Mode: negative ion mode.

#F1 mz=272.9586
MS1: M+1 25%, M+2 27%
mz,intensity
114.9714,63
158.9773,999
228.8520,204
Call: Reads as inorganic or metal-containing ion. tR 4.9 min. CE 35.

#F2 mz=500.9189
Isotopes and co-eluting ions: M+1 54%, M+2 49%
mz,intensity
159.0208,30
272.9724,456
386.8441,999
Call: Reads as inorganic or metal-containing ion. A better scan would help confirm this. tR 5.0 min. CE 35.

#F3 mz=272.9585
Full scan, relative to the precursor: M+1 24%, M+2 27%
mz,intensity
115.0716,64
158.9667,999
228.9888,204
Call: Reads as inorganic or metal-containing ion. tR 5.0 min. CE 35.

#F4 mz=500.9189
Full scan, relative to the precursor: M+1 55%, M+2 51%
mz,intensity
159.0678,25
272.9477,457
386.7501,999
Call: Reads as inorganic or metal-containing ion. A better scan would help confirm this. tR 4.9 min. CE 35.

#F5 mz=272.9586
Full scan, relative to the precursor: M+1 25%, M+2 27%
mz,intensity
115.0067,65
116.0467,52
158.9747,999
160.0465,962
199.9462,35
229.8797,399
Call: Reads as inorganic or metal-containing ion. A better scan would help confirm this. tR 5.0 min. CE 35.

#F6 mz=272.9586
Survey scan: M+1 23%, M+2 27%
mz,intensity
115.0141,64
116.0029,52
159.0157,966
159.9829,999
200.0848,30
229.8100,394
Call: Reads as inorganic or metal-containing ion. A better scan would help confirm this. tR 5.0 min. CE 35.

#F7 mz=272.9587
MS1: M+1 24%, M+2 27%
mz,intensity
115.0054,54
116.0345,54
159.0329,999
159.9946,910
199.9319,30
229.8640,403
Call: Reads as inorganic or metal-containing ion. A better scan would help confirm this. tR 5.0 min. CE 35.

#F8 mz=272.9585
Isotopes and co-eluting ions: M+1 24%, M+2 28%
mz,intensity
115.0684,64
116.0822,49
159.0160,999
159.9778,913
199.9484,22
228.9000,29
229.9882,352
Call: Reads as inorganic or metal-containing ion. A better scan would help confirm this. tR 4.9 min. CE 35.

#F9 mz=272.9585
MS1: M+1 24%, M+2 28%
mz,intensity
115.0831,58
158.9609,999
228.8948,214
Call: Reads as inorganic or metal-containing ion. A better scan would help confirm this. tR 4.9 min. CE 35.

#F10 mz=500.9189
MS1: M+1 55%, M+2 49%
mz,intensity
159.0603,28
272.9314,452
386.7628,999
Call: Reads as inorganic or metal-containing ion. A better scan would help confirm this. tR 4.9 min. CE 35.

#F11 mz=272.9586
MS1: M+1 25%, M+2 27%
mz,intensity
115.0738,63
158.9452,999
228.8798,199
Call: Reads as inorganic or metal-containing ion. A better scan would help confirm this. tR 5.0 min. CE 35.

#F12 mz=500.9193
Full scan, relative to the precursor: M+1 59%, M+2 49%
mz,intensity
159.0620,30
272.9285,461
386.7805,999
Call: Reads as inorganic or metal-containing ion. A better scan would help confirm this. tR 5.0 min. CE 35.

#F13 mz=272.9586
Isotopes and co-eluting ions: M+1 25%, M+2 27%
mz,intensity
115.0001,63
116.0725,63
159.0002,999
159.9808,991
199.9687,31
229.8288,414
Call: Reads as inorganic or metal-containing ion. A better scan would help confirm this. tR 4.9 min. CE 35.

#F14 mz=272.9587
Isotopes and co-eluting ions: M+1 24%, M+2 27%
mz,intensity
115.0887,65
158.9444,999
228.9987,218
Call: Reads as inorganic or metal-containing ion. A better scan would help confirm this. tR 5.0 min. CE 35.

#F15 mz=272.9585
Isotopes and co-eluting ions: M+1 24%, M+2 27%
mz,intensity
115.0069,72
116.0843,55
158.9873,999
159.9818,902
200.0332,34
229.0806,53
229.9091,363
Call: Reads as inorganic or metal-containing ion. tR 5.0 min. CE 35.

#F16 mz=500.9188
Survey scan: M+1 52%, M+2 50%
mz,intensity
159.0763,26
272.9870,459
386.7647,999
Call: Reads as inorganic or metal-containing ion. A better scan would help confirm this. tR 5.0 min. CE 35.

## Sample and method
Listed for the study as a whole: Jatropha curcas, blank sample
MS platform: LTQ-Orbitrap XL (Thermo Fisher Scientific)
This injection: dev stage: stage 2; isolate: KDRI2022_SE15_JC0002; organism: Jatropha curcas; tissue: fruit
Title: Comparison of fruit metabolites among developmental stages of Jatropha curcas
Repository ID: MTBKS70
